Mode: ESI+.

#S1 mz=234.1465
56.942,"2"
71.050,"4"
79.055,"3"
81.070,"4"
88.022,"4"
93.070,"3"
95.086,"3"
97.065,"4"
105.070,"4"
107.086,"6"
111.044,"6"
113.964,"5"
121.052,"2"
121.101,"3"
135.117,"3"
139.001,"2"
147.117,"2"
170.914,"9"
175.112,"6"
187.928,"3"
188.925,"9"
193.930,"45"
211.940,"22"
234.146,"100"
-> Reads as inorganic or metal-containing ion. A better scan would help confirm this. RT 3.6 min.

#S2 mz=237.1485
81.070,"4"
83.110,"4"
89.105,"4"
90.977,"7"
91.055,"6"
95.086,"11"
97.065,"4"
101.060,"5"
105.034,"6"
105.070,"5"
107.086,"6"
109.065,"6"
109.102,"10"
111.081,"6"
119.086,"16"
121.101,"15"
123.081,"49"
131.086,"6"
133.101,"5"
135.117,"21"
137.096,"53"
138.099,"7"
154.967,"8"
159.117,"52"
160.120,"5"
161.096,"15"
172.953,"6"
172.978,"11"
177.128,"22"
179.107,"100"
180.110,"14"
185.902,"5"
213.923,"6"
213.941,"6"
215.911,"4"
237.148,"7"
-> C14H21O3+; most likely C14H20O3 as [M+H]+. No structure assigned. RT 3.6 min.
Annotated peaks: 81.070: C6H9+ | 91.055: C7H7+ | 95.086: C7H11+ | 97.065: C6H9O+ | 101.060: C5H9O2+ | 105.034: C7H5O+ | 105.070: C8H9+ | 107.086: C8H11+ | 109.065: C7H9O+ | 109.102: C8H13+ | 111.081: C7H11O+ | 119.086: C9H11+ | 121.101: C9H13+ | 123.081: C8H11O+ | 131.086: C10H11+ | 133.101: C10H13+ | 135.117: C10H15+ | 137.096: C9H13O+ | 159.117: C12H15+ (loss of C2H6O3) | 161.096: C11H13O+ (loss of C3H8O2) | 177.128: C12H17O+ (loss of C2H4O2) | 179.107: C11H15O2+ (loss of C3H6O) | 237.148: C14H21O3+ precursor
Possible structures for C14H20O3 [M+H]+ (probability): CC(=O)C=C(C)C12OOC(C=C1C)CC2(C)C, p=0.47 | CC(=O)C=C(C)C12OC1(C)C1OC1CC2(C)C, p=0.12 | 4-[5-(4-oxopentan-2-yl)furan-2-yl]pentan-2-one, CC(=O)CC(C)c1ccc(C(C)CC(C)=O)o1, p=0.10 | none of these, p=0.31

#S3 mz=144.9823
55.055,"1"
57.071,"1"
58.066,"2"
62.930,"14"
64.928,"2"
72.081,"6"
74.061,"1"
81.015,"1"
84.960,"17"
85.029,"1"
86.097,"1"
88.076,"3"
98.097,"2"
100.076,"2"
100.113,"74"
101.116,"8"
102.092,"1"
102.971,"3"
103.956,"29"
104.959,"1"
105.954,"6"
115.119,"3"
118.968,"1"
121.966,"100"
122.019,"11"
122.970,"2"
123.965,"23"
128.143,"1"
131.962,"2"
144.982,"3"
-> Reads as inorganic or metal-containing ion. RT 3.6 min.

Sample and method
Source: Homo sapiens
Mass spectrometer: Q Exactive
Study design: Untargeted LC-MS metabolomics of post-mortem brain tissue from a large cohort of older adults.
Material: brain tissue
Study: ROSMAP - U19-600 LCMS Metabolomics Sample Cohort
